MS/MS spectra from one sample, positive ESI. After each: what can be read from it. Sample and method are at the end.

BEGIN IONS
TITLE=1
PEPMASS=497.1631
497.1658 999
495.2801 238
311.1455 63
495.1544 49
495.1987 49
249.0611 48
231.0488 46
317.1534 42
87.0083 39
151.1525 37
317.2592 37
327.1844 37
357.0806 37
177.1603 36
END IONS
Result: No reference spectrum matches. No formula scored well. Fragments with one fitting formula: 87.0083 C3H3O3+. Observed at 2.4 min.

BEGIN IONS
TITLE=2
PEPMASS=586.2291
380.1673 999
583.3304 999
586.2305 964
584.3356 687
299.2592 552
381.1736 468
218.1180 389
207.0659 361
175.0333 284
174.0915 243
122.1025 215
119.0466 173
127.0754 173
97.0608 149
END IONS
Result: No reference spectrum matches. No formula scored well. Observed at 2.6 min.

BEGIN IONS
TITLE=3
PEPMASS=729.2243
405.1195 999
207.0643 468 C11H11O4+
177.0544 327 C10H9O3+
375.0707 259 C18H15O9+
406.1240 229
347.0772 205 C17H15O8+
269.1784 192
376.0728 178
367.2526 163
311.1521 150
229.1448 139 C12H21O4+
500.1543 126
433.7509 120
375.1046 118 C19H19O8+
END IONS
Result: Best ion formula, uncertain: C32H41O19+. Observed at 3.1 min.

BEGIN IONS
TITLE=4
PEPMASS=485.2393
219.1735 999 C15H23O+
201.1638 455 C15H21+
127.0383 226 C6H7O3+
231.0505 216 C9H11O7+
217.1580 192 C15H21O+
249.0596 192 C9H13O8+
81.0657 179
161.1269 161
105.0131 152
483.2311 148
163.1128 145
176.0719 136
363.1611 133 C16H27O9+ (C8H10O lost)
169.1049 130
END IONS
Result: Best ion formula, uncertain: C24H37O10+. This scan alone may not settle the call. Observed at 3.2 min.

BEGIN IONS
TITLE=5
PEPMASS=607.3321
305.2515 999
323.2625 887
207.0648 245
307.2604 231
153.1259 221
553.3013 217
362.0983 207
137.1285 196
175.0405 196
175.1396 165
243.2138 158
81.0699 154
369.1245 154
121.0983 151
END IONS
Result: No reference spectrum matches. No formula scored well. Mass differences fit 3 H2O to 553.3013. Fragments with one fitting formula: 81.0699 C6H9+. Observed at 3.7 min.

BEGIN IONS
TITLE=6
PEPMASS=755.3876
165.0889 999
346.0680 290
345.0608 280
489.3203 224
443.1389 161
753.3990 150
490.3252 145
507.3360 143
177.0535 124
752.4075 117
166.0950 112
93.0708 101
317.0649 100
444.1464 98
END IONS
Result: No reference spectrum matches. No formula scored well. Fragments with one fitting formula: 93.0708 C7H9+. Observed at 4.0 min.

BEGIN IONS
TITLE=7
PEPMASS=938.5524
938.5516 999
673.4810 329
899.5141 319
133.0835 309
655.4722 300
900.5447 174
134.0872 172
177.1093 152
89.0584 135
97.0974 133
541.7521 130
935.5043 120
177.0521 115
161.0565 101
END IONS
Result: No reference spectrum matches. No formula scored well. Fragments with one fitting formula: 89.0584 C4H9O2+. Possible markers: 89.0584 (polyethylene glycol unit). Observed at 4.6 min.

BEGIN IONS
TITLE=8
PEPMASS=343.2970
240.2327 999 C15H30NO+ (C4H9NO2 lost)
241.2369 260
275.2094 94
197.1399 89
123.0088 87
229.0959 84
330.0738 84
284.0705 79
327.0433 72
270.0910 70
298.1591 65
188.9889 63
272.0644 60
313.0832 55
END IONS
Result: Best ion formula, uncertain: C19H39N2O3+. Observed at 5.3 min.

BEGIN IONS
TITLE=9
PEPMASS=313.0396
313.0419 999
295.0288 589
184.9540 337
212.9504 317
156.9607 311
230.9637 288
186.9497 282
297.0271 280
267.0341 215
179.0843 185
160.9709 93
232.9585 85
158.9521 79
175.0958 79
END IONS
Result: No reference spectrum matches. No formula scored well. Mass differences fit H2O to 295.0288, CH2O2 to 267.0341. Observed at 5.6 min.

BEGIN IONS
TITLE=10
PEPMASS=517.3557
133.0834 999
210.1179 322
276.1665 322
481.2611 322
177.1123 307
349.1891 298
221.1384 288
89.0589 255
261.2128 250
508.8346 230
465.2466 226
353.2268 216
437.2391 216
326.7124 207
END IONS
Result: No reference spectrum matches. No formula scored well. Fragments with one fitting formula: 89.0589 C4H9O2+. Possible markers: 89.0589 (polyethylene glycol unit). Observed at 6.9 min.

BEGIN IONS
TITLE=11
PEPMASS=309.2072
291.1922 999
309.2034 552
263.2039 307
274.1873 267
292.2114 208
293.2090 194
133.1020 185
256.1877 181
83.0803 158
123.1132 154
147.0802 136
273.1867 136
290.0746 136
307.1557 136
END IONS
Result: Best ion formula, uncertain: C18H29O4+. Observed at 6.9 min.

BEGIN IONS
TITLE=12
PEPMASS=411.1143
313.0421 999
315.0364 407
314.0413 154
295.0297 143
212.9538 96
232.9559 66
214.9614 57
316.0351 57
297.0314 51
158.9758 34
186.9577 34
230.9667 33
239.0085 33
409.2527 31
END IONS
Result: Best ion formula, uncertain: C21H25Cl2O4+. Observed at 9.3 min.

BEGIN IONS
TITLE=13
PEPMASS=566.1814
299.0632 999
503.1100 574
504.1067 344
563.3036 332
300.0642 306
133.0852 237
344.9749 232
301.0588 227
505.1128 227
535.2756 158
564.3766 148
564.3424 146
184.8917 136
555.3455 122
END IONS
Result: Likely siloxane background ion. This scan alone may not settle the call. Observed at 11.9 min.

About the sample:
Source: Citrus sinensis
Acquired on: maXis 4G
Material: leaf
Extract: ethanol (100%)
Data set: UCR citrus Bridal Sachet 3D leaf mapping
